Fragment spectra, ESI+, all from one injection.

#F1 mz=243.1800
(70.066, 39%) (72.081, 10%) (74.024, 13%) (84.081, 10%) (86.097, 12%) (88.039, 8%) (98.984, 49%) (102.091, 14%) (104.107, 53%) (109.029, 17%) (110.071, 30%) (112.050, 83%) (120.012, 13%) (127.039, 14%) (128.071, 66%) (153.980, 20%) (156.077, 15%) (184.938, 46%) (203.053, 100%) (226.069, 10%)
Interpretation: Small ions: 156.077 C6H10N3O2+, 128.071 C6H10NO2+, 112.050 C4H6N3O+, 110.071 C5H8N3+, 104.107 C5H14NO+, 102.091 C5H12NO+, 88.039 C3H6NO2+, 86.097 C5H12N+, 84.081 C5H10N+, 74.024 C2H4NO2+, 72.081 C4H10N+. Retention 16 s.

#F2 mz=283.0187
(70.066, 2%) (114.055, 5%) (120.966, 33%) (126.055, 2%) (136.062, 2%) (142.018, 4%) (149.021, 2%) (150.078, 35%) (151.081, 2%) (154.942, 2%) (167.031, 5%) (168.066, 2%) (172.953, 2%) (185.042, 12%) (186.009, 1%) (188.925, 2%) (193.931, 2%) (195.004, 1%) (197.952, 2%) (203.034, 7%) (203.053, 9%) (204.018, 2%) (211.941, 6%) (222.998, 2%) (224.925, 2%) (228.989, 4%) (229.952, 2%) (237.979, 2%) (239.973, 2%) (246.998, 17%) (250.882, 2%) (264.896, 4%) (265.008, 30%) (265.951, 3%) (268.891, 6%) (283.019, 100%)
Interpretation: Likely formula C6H13O9P ([M+Na]+, ion C6H13NaO9P+). Retention 18 s.

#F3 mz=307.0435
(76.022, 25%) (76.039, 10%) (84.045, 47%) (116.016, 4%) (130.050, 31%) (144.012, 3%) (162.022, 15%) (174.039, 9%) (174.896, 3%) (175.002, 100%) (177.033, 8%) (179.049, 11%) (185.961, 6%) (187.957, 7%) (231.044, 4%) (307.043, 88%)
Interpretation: Likely Inosine, O=c1nc[nH]c2c1ncn2C1OC(CO)C(O)C1O (C10H12N4O5, [M+K]+). This ion alone may not settle the call. (p = 0.71). Retention 16 s.
Assigned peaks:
307.043 precursor
175.002 C5H4KN4O+
130.050 C5H8NO3+
84.045 C4H6NO+
76.039 C2H6NO2+

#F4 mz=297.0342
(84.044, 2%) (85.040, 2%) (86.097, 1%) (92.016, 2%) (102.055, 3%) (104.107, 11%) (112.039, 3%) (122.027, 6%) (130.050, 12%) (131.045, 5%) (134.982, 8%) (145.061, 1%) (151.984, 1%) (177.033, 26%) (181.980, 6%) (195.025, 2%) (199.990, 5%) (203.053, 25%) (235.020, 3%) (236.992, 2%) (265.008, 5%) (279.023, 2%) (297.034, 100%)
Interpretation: Composition C7H15NaO9P+; not identified further. This ion alone may not settle the call. Retention 18 s.

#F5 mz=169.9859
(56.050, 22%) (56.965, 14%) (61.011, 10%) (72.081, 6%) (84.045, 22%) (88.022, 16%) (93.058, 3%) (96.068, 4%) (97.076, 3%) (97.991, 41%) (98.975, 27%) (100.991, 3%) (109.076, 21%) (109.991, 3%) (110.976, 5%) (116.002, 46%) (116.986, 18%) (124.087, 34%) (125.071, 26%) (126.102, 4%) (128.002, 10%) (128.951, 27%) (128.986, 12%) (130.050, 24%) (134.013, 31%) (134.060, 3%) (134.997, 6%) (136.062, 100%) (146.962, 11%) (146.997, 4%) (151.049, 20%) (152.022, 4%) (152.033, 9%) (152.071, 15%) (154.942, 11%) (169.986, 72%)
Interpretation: Likely inorganic or metal-containing ion. A better scan would help confirm this. (p = 0.78). Retention 19 s.

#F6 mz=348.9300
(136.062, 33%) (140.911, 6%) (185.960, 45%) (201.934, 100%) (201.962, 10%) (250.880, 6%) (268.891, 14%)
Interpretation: Likely inorganic or metal-containing ion. (p = 0.80). Retention 17 s.

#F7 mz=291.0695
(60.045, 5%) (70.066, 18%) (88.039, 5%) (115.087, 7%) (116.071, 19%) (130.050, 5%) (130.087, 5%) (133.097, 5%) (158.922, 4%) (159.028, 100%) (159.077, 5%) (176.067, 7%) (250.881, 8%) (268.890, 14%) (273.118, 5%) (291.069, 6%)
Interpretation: [M+Na]+ of C10H12N4O5; a weak lead is Inosine, O=c1nc[nH]c2c1ncn2C1OC(CO)C(O)C1O or something close to it. (p = 0.61). Retention 18 s.
Assigned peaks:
291.069 precursor
176.067 C5H10N3O4+
159.077 C6H11N2O3+
159.028 C5H4N4NaO+
130.050 C5H8NO3+
116.071 C5H10NO2+
88.039 C3H6NO2+
70.066 C4H8N+
60.045 C2H6NO+
Ranked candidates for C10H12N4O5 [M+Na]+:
Inosine, O=c1nc[nH]c2c1ncn2C1OC(CO)C(O)C1O (42%)
O=C1N=CN=C2C1C=NN2C1OC(CO)C(O)C1O (4%)
2-(hydroxymethyl)-5-(7H-purin-6-yloxy)oxolane-3,4-diol, OCC1OC(Oc2ncnc3nc[nH]c23)C(O)C1O (3%)
none of these (51%)

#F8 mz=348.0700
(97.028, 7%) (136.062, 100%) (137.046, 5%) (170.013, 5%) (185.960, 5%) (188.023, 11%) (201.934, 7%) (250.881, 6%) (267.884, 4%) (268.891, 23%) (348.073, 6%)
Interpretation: Tentatively adenosine 5'-monophosphate, Nc1ncnc2c1ncn2C1OC(COP(=O)(O)O)C(O)C1O (C10H14N5O7P, [M+H]+). Likely class: Purine nucleotides. (p = 0.61). Retention 19 s.
Assigned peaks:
348.073 precursor
188.023 C7H9O4P+•
137.046 C5H5N4O+
136.062 C5H6N5+
97.028 C5H5O2+
Ranked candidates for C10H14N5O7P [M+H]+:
adenosine 5'-monophosphate, Nc1ncnc2c1ncn2C1OC(COP(=O)(O)O)C(O)C1O (61%)
7-(5-O-phosphono-ribofuranosyl)-7H-purin-2-amine, N=c1nc2ncn(C3OC(COP(=O)(O)O)C(O)C3O)c2c[nH]1 (5%)
Alpha-adenosine monophosphate, Nc1ncnc2ncn(C3OC(COP(=O)(O)O)C(O)C3O)c12 (4%)
2'-Adenylic acid, Nc1ncnc2c1ncn2C1OC(CO)C(O)C1OP(=O)(O)O (3%)
none of these (27%)

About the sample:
Organism or sample type: Mus musculus
MS platform: Q Exactive
Preparation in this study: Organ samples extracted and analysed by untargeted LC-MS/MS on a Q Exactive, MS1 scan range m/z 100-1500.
Sex: female
Material: brain
Title: ABX 3D Mouse Plates 22-28
Accession: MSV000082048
